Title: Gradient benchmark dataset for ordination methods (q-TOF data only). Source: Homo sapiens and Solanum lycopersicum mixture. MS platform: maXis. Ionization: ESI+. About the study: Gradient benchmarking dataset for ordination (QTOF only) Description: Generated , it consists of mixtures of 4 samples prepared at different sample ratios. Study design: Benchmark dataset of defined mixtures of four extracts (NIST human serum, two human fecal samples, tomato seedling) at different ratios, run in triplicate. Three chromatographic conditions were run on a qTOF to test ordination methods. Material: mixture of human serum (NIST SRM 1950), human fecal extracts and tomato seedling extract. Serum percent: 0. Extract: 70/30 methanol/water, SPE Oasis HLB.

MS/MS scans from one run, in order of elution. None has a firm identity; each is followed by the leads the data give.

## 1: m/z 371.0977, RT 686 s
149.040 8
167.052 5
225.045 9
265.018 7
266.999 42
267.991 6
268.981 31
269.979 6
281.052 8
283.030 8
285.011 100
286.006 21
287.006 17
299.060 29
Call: Reads as siloxane background ion.

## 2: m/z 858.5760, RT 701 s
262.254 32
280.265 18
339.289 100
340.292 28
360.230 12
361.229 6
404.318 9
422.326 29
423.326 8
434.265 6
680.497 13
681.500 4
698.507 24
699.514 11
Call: Tentative composition C46H85NO11P+.
Fragment ions: 262.254 C18H32N+; 280.265 C18H34NO+; 339.289 C21H39O3+; 404.318 C25H42NO3+; 422.326 C25H44NO4+; 698.507 C39H73NO7P+
Ranked candidates for C46H84NO11P [M+H]+: CCCCCCCCC=CCCCCCCCC(=O)OCC(COP(=O)(O)OCCNC(=O)CCCC(=O)O)OC(=O)CCCCCCCC=CCCCCCCCC: 51%; none of these: 49%

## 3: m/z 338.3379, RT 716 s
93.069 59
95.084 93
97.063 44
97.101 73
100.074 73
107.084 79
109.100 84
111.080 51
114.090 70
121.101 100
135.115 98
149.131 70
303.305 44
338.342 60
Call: C22H44NO+; most likely C22H43NO as [M+H]+. No structure assigned. Likely class: Fatty Acyls.
Fragment ions: 93.069 C7H9+; 95.084 C7H11+; 97.101 C7H13+; 100.074 C5H10NO+; 107.084 C8H11+; 109.100 C8H13+; 111.080 C7H11O+; 114.090 C6H12NO+; 121.101 C9H13+; 135.115 C10H15+; 149.131 C11H17+; 303.305 C22H39+ (H2O + NH3 lost); 338.342 C22H44NO+ (precursor)

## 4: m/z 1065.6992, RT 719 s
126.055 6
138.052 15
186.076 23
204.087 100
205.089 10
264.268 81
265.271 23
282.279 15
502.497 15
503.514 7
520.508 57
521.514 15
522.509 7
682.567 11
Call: [M+H]+ of C54H100N2O18; a weak lead is CCCCCCCCCCCCCC=CC(O)C(COC1OC(CO)C(OC2OC(CO)C(O)C(OC3OC(CO)C(O)C(O)C3NC(C)=O)C2O)C(O)C1O)NC(=O)CCCCCCCCCCCCCCC or something close to it. Likely class: Sphingolipids.
Fragment ions: 126.055 C6H8NO2+; 186.076 C8H12NO4+; 204.087 C8H14NO5+; 264.268 C18H34N+; 282.279 C18H36NO+; 502.497 C34H64NO+; 503.514 C35H67O+; 682.567 C40H76NO7+
Ranked candidates for C54H100N2O18 [M+H]+: CCCCCCCCCCCCCC=CC(O)C(COC1OC(CO)C(OC2OC(CO)C(O)C(OC3OC(CO)C(O)C(O)C3NC(C)=O)C2O)C(O)C1O)NC(=O)CCCCCCCCCCCCCCC: 9%; GA2 d18:1/16:0, CCCCCCCCCCCCCC=CC(O)C(COC1OC(CO)C(OC2OC(CO)C(OC3OC(CO)C(O)C(O)C3NC(C)=O)C(O)C2O)C(O)C1O)NC(=O)CCCCCCCCCCCCCCC: 9%; none of these: 82%

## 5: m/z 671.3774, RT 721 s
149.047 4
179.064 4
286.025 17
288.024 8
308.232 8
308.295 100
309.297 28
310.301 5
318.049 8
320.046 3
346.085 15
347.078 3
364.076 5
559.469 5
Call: Tentative composition C38H56ClN2O6+.
Fragment ions: 179.064 C11H12Cl+; 286.025 C15H9ClNO3+; 308.232 C16H35ClNO2+; 308.295 C20H38NO+
Ranked candidates for C38H55ClN2O6 [M+H]+: CCCCCCCCC=CCCCCCCCC(=O)NCCOCc1nc(C)c(C(=O)OC)c(-c2ccccc2Cl)c1C(=O)OCC (in silico): 21%; none of these: 79%

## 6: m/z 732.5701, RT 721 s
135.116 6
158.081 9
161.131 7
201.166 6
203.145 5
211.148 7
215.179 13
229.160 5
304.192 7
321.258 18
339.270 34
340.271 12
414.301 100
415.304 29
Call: C44H78NO7+; most likely C44H77NO7 as [M+H]+. No structure assigned.
Fragment ions: 135.116 C10H15+; 158.081 C7H12NO3+; 161.131 C12H17+; 203.145 C14H19O+; 211.148 C16H19+; 215.179 C16H23+; 229.160 C16H21O+; 304.192 C18H26NO3+; 321.258 C24H33+; 339.270 C24H35O+; 414.301 C26H40NO3+
Ranked candidates for C44H77NO7 [M+H]+: CCCCCCC(O)CCCCCCCCCCC(=O)OC1CCC2(C)C(CCC3C2CC(O)C2(C)C(C(C)CCC(=O)NCC(=O)O)CCC32)C1 (in silico): 16%; none of these: 84%

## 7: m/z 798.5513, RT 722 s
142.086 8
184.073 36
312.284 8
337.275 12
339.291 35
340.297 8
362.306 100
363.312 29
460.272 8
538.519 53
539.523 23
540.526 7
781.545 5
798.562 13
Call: A weak lead: PI-Cer 34:0;O3, C40H80NO12P, [M+H]+.
Fragment ions: 142.086 C7H12NO2+; 337.275 C21H37O3+; 339.291 C21H39O3+; 362.306 C23H40NO2+; 363.312 C20H43O5+; 538.519 C34H68NO3+

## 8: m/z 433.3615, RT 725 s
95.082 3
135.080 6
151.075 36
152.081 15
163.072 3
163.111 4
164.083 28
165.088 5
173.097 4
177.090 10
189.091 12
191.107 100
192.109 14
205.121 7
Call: Tentative composition C28H49O3+. Likely class: Prenol lipids.
Fragment ions: 135.080 C9H11O+; 151.075 C9H11O2+; 173.097 C12H13O+; 177.090 C11H13O2+; 189.091 C12H13O2+; 191.107 C12H15O2+; 205.121 C13H17O2+
Ranked candidates for C28H48O3 [M+H]+: 13'-Hydroxy-gamma-tocopherol, Cc1c(O)cc2c(c1C)OC(C)(CCCC(C)CCCC(C)CCCC(C)CO)CC2: 10%; Cc1c(O)cc2c(c1C)OC(C)(CCCC(C)CCCC(C)CCCC(C)C)C(O)C2 (in silico): 3%; Cc1cc(O)c(C)c2c1OC(C)(CCCC(C)CCCC(C)CCCC(C)CO)CC2 (in silico): 3%; none of these: 84%

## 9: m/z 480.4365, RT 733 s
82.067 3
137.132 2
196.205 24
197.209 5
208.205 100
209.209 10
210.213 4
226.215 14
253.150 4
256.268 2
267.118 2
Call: A weak lead: Cer 30:2;O2, C30H57NO3, [M+H]+.
Fragment ions: 196.205 C13H26N+; 208.205 C14H26N+; 226.215 C14H28NO+

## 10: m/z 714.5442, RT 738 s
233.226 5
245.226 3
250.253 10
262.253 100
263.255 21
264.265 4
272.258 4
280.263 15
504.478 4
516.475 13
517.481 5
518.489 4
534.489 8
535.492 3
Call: C40H76NO9+; most likely C40H75NO9 as [M+H]+. No structure assigned. Likely class: Sphingolipids.
Fragment ions: 233.226 C17H29+; 250.253 C17H32N+; 262.253 C18H32N+; 280.263 C18H34NO+; 516.475 C34H62NO2+; 518.489 C34H64NO2+; 534.489 C34H64NO3+

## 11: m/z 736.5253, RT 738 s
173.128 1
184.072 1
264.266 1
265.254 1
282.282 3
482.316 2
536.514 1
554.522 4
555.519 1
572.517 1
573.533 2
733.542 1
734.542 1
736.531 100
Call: A weak lead: PC O-34:6, C42H74NO7P, [M+H]+. This scan alone may not settle the call.
Fragment ions: 184.072 C5H15NO4P+; 264.266 C18H34N+; 265.254 C18H33O+; 282.282 C18H36NO+; 536.514 C38H66N+; 555.519 C38H67O2+; 736.531 C42H75NO7P+ (precursor)

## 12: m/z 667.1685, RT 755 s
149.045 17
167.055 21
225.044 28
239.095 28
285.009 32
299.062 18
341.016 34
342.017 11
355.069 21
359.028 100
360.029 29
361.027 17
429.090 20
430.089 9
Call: Reads as siloxane background ion.

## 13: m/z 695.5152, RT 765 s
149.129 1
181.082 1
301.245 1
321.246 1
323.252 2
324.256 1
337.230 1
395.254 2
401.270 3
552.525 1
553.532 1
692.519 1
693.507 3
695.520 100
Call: Tentative composition C42H72NaO6+. This scan alone may not settle the call.
Fragment ions: 181.082 C8H14NaO3+; 321.246 C20H33O3+; 323.252 C18H36NaO3+; 395.254 C24H36NaO3+; 695.520 C42H72NaO6+ (precursor)

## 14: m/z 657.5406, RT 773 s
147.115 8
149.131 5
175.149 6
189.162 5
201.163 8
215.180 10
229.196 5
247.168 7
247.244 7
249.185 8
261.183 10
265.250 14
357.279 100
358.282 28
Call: C42H73O5+; most likely C42H72O5 as [M+H]+. No structure assigned. Likely class: Steroids and steroid derivatives.
Fragment ions: 147.115 C11H15+; 149.131 C11H17+; 175.149 C13H19+; 189.162 C14H21+; 201.163 C15H21+; 215.180 C16H23+; 229.196 C17H25+; 247.168 C16H23O2+; 247.244 C18H31+; 249.185 C16H25O2+; 261.183 C17H25O2+; 265.250 C18H33O+; 357.279 C24H37O2+
Ranked candidates for C42H72O5 [M+H]+: CCCCCCCCC=CCCCCCCCC(=O)OC1CCC2(C)C(CCC3C2CC(O)C2(C)C(C(C)CCC(=O)O)CCC32)C1: 30%; CCCCCCCCC=CCCCCCCCC(=O)OC1CCC2(C)C(C1)CC(O)C1C2CCC2(C)C(C(C)CCC(=O)O)CCC12 (in silico): 7%; none of these: 63%

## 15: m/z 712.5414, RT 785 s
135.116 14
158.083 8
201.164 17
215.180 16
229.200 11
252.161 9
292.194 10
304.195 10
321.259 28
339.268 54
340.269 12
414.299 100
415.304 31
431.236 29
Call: Tentative composition C40H74NO9+. This scan alone may not settle the call.
Fragment ions: 135.116 C10H15+; 201.164 C15H21+; 215.180 C16H23+; 252.161 C14H22NO3+; 292.194 C17H26NO3+; 321.259 C24H33+; 339.268 C24H35O+

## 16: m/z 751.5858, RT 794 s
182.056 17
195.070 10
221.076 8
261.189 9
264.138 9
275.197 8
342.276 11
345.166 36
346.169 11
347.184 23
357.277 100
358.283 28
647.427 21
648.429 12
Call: [M+H]+ of C48H78O6; a weak lead is CC(CCC(=O)O)C1CCC2C3CCC4CC(OC(=O)CCC(C)C5CCC6C7C(O)CC8CC(O)CCC8(C)C7CCC56C)CCC4(C)C3CCC12C or something close to it. Likely class: Steroids and steroid derivatives.
Fragment ions: 347.184 C20H27O5+; 357.277 C24H37O2+
Ranked candidates for C48H78O6 [M+H]+: CC(CCC(=O)O)C1CCC2C3CCC4CC(OC(=O)CCC(C)C5CCC6C7C(O)CC8CC(O)CCC8(C)C7CCC56C)CCC4(C)C3CCC12C: 40%; CC(CCC(=O)OC1CCC2(C)C(C1)CC(O)C1C2CCC2(C)C(C(C)CCC(=O)O)CCC12)C1CCC2C3C(O)CC4CCCCC4(C)C3CCC12C: 4%; CC(CCC(=O)OC1CCC2(C)C(CCC3C2CC(O)C2(C)C(C(C)CCC(=O)O)CCC32)C1)C1CCC2C3CCC4CC(O)CCC4(C)C3CCC12C: 3%; none of these: 53%

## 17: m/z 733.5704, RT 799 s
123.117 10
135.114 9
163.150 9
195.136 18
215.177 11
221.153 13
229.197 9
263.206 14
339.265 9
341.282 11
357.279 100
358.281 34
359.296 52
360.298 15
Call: Tentative composition C48H77O5+.
Fragment ions: 123.117 C9H15+; 163.150 C12H19+; 195.136 C12H19O2+; 215.177 C16H23+; 221.153 C14H21O2+; 229.197 C17H25+; 339.265 C24H35O+; 341.282 C24H37O+; 357.279 C24H37O2+; 359.296 C24H39O2+
Ranked candidates: CCC=CCC=CCC=CCC=CCC=CCCCCCCCC(=O)OC1CCC2(C)C(CCC3C2CC(O)C2(C)C(C(C)CCC(=O)O)CCC32)C1 as [M+H]+: 9%; CC(CCC(=O)O)C1CCC2C3CCC4CC(OC(=O)CCC(C)C5CCC6C7CCC8CC(O)CCC8(C)C7CC(O)C56C)CCC4(C)C3CCC12C as [M+H-H2O]+: 8%; CC(CCC(=O)OC1CCC2(C)C(C1)CC(O)C1C2CCC2(C)C(C(C)CCC(=O)O)CCC12)C1CCC2C3C(O)CC4CCCCC4(C)C3CCC12C as [M+H-H2O]+: 5%; CC(CCC(=O)OC1CCC2(C)C(CCC3C2CC(O)C2(C)C(C(C)CCC(=O)O)CCC32)C1)C1CCC2C3CCC4CC(O)CCC4(C)C3CCC12C as [M+H-H2O]+: 5%; CC(CCC(=O)OC1CCC2(C)C(C1)CC(O)C1C2CCC2(C)C(C(C)CCC(=O)O)CCC12)C1CCC2C3CCC4CC(O)CCC4(C)C3CCC12C as [M+H-H2O]+ (in silico): 4%; none of these: 69%

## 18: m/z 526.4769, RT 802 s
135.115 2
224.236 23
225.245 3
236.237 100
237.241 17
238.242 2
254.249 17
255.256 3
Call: Tentative composition C32H64NO4+.
Fragment ions: 224.236 C15H30N+; 236.237 C16H30N+; 254.249 C16H32NO+

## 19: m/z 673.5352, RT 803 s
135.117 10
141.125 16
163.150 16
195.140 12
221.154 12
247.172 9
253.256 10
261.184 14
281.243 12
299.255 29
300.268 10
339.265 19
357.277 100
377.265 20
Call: [M+H]+ of C42H72O6; a weak lead is CCCCCCCCC=CCCCCCCCC(=O)OC1CCC2(C)C(C1)CC(O)C1C2CC(O)C2(C)C(C(C)CCC(=O)O)CCC12 or something close to it. This scan alone may not settle the call.
Fragment ions: 135.117 C10H15+; 195.140 C12H19O2+; 221.154 C14H21O2+; 247.172 C16H23O2+; 261.184 C17H25O2+; 299.255 C18H35O3+; 339.265 C24H35O+; 357.277 C24H37O2+; 377.265 C23H37O4+

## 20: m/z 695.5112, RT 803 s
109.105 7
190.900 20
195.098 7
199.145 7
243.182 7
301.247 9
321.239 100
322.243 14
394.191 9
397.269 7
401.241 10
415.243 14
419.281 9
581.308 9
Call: Tentative composition C40H71O9+. Another ion of the same compound would help confirm this.
Fragment ions: 321.239 C20H33O3+; 419.281 C25H39O5+

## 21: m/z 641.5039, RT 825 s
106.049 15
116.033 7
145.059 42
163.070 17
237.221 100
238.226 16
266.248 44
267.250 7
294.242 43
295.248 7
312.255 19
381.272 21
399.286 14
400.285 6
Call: C36H69N2O7+; most likely C36H68N2O7 as [M+H]+. No structure assigned. Likely class: Carboxylic acids and derivatives.
Fragment ions: 106.049 C3H8NO3+; 116.033 C4H6NO3+; 145.059 C5H9N2O3+; 163.070 C5H11N2O4+; 237.221 C16H29O+; 266.248 C17H32NO+; 294.242 C18H32NO2+; 312.255 C18H34NO3+; 381.272 C21H37N2O4+; 399.286 C21H39N2O5+
Ranked candidates for C36H68N2O7 [M+H]+: Topostin D (D640), CCCCCCCCCCCCCC(CC(=O)NCC(=O)NC(CO)C(=O)O)OC(=O)CCCCCCCCCCCC(C)C: 21%; CC(C)CCCCCCCCCCCC(=O)OC(CCCCCCCCCCC(C)C)CC(=O)NCC(=O)NC(CO)C(=O)O: 20%; NAGlySer 15:0/16:0, CCCCCCCCCCCCCCC(=O)OC(CCCCCCCC)CCCCCCC(=O)NCC(=O)NC(CO)C(=O)O: 13%; none of these: 46%

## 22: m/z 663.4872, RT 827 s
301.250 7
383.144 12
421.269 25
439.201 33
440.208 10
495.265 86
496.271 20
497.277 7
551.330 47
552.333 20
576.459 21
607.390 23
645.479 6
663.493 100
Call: Tentative composition C36H68N2NaO7+. This scan alone may not settle the call. Some main peaks are unassigned, so the spectrum may be mixed.

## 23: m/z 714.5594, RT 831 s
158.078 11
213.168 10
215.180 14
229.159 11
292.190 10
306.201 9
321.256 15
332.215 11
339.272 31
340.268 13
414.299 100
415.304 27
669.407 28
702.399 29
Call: Tentative composition C40H76NO9+. This scan alone may not settle the call.
Fragment ions: 215.180 C16H23+; 229.159 C16H21O+; 292.190 C17H26NO3+; 321.256 C24H33+; 339.272 C24H35O+

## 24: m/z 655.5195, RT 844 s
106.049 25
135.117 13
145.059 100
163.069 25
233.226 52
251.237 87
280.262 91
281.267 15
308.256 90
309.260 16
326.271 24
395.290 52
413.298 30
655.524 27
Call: [M+H]+ of C37H70N2O7; a weak lead is CC(C)CCCCCCCCCCCC(=O)OC(CCCCCCCCCCCC(C)C)CC(=O)NCC(=O)NC(CO)C(=O)O or something close to it. Likely class: Carboxylic acids and derivatives.
Fragment ions: 106.049 C3H8NO3+; 135.117 C10H15+; 145.059 C5H9N2O3+; 233.226 C17H29+; 251.237 C17H31O+; 280.262 C18H34NO+; 308.256 C19H34NO2+; 395.290 C22H39N2O4+; 413.298 C22H41N2O5+; 655.524 C37H71N2O7+ (precursor)
Ranked candidates for C37H70N2O7 [M+H]+: CC(C)CCCCCCCCCCCC(=O)OC(CCCCCCCCCCCC(C)C)CC(=O)NCC(=O)NC(CO)C(=O)O: 30%; NAGlySer 15:0/17:0, CCCCCCCCCCCCCCC(=O)OC(CCCCCCCC)CCCCCCCC(=O)NCC(=O)NC(CO)C(=O)O: 5%; none of these: 65%

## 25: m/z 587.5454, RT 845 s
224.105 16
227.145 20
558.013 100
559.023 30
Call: Ion formula C36H72N2NaO2+; adduct and structure open. Another ion of the same compound would help confirm this.

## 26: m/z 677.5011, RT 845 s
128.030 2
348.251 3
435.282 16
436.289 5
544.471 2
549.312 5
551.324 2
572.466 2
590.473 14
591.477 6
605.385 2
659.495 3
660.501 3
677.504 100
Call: [M+Na]+ of C37H70N2O7; a weak lead is CC(C)CCCCCCCCCCCC(=O)OC(CCCCCCCCCCCC(C)C)CC(=O)NCC(=O)NC(CO)C(=O)O or something close to it. Likely class: Carboxylic acids and derivatives. This scan alone may not settle the call.
Fragment ions: 435.282 C22H40N2NaO5+; 659.495 C37H68N2NaO6+ (H2O lost); 677.504 C37H70N2NaO7+ (precursor)
Ranked candidates for C37H70N2O7 [M+Na]+: CC(C)CCCCCCCCCCCC(=O)OC(CCCCCCCCCCCC(C)C)CC(=O)NCC(=O)NC(CO)C(=O)O: 39%; NAGlySer 15:0/17:0, CCCCCCCCCCCCCCC(=O)OC(CCCCCCCC)CCCCCCCC(=O)NCC(=O)NC(CO)C(=O)O: 6%; CCCC(C)CCCCCCCCCC(CC(=O)NCC(=O)NC(CO)C(=O)O)OC(=O)CCCCCCCCCCCC(C)C: 4%; none of these: 51%

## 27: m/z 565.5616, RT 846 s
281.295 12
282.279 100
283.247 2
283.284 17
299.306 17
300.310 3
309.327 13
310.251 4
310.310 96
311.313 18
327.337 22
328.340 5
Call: [M+H]+ of C36H72N2O2; a weak lead is N-[2-(hexadecanoylamino)ethyl]octadecanamide, CCCCCCCCCCCCCCCCCC(=O)NCCNC(=O)CCCCCCCCCCCCCCC or something close to it. Likely class: Fatty Acyls.
Fragment ions: 281.295 C18H37N2+; 282.279 C18H36NO+; 299.306 C18H39N2O+; 309.327 C20H41N2+; 310.310 C20H40NO+; 327.337 C20H43N2O+
Ranked candidates for C36H72N2O2 [M+H]+: N-[2-(hexadecanoylamino)ethyl]octadecanamide, CCCCCCCCCCCCCCCCCC(=O)NCCNC(=O)CCCCCCCCCCCCCCC: 43%; none of these: 57%

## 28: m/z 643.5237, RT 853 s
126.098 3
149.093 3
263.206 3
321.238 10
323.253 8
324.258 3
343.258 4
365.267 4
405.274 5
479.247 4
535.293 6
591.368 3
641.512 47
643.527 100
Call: Tentative composition C39H72NaO5+.

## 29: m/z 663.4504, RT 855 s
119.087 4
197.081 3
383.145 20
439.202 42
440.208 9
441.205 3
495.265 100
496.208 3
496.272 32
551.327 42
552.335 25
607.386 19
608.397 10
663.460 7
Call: Likely Tris(2,4-di-tert-butylphenyl)phosphate, CC(C)(C)c1ccc(OP(=O)(Oc2ccc(C(C)(C)C)cc2C(C)(C)C)Oc2ccc(C(C)(C)C)cc2C(C)(C)C)c(C(C)(C)C)c1 (C42H63O4P, [M+H]+). Likely class: Organic phosphoric acids and derivatives.
Fragment ions: 383.145 C22H24O4P+; 439.202 C26H32O4P+; 495.265 C30H40O4P+; 551.327 C34H48O4P+; 607.386 C38H56O4P+ (C4H8 lost); 663.460 C42H64O4P+ (precursor)
Ranked candidates for C42H63O4P [M+H]+: Tris(2,4-di-tert-butylphenyl)phosphate, CC(C)(C)c1ccc(OP(=O)(Oc2ccc(C(C)(C)C)cc2C(C)(C)C)Oc2ccc(C(C)(C)C)cc2C(C)(C)C)c(C(C)(C)C)c1: 84%; none of these: 16%
